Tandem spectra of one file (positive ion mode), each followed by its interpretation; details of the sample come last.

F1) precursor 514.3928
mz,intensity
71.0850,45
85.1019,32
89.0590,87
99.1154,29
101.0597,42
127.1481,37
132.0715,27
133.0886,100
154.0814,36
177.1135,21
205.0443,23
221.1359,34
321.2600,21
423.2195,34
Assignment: Tentative composition C25H56NO9+. (p = 0.74). Elutes at 2.3 min.
Peak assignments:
  71.0850 = C5H11+
  85.1019 = C6H13+
  89.0590 = C4H9O2+
  99.1154 = C7H15+
  101.0597 = C5H9O2+
  127.1481 = C9H19+
  221.1359 = C10H21O5+
  321.2600 = C17H37O5+

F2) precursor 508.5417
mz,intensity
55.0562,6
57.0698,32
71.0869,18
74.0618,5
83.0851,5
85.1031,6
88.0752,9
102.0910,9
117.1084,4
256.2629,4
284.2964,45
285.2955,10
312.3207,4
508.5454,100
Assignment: Likely formula C34H69NO ([M+H]+, ion C34H70NO+). Class: Fatty Acyls. (p = 0.80). Elutes at 3.0 min.
Peak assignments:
  57.0698 = C4H9+
  71.0869 = C5H11+
  83.0851 = C6H11+
  88.0752 = C4H10NO+
  102.0910 = C5H12NO+
  256.2629 = C16H34NO+
  284.2964 = C18H38NO+
  508.5454 = precursor
Possible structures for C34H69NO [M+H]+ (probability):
  N-hexadecyloctadecanamide, CCCCCCCCCCCCCCCCCC(=O)NCCCCCCCCCCCCCCCC (0.20)
  N-octadecylhexadecanamide, CCCCCCCCCCCCCCCCCCNC(=O)CCCCCCCCCCCCCCC (0.07)
  not listed (0.73)

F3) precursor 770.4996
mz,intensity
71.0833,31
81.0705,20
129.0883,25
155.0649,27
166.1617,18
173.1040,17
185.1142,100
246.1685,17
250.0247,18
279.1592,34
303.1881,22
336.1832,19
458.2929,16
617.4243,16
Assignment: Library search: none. No confident formula. Small ions: 81.0705 C6H9+. Elutes at 3.0 min.

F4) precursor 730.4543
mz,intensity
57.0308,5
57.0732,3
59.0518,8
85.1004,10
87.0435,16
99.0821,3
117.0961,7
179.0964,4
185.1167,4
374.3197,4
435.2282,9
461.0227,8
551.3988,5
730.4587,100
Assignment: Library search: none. No confident formula. Small ions: 87.0435 C4H7O2+, 85.1004 C6H13+. Elutes at 3.1 min.

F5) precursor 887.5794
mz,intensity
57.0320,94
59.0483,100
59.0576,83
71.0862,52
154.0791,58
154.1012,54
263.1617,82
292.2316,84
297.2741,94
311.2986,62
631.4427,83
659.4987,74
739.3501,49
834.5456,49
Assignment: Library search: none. No confident formula. Small ions: 71.0862 C5H11+, 59.0483 C3H7O+, 57.0320 C3H5O+. Elutes at 3.6 min.

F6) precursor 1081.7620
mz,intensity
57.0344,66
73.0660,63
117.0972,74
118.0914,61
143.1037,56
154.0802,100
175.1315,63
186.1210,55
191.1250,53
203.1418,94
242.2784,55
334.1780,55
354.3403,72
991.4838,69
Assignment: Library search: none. No confident formula. Small ions: 73.0660 C4H9O+, 57.0344 C3H5O+. Elutes at 3.6 min.

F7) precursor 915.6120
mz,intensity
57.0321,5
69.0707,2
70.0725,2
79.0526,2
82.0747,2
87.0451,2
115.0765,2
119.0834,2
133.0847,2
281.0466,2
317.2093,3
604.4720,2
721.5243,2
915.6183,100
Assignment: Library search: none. No confident formula. Small ions: 115.0765 C6H11O2+, 87.0451 C4H7O2+, 69.0707 C5H9+, 57.0321 C3H5O+. Elutes at 3.9 min.

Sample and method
Organism: Antarctic bacteria
MS platform: Agilent QTOF
Data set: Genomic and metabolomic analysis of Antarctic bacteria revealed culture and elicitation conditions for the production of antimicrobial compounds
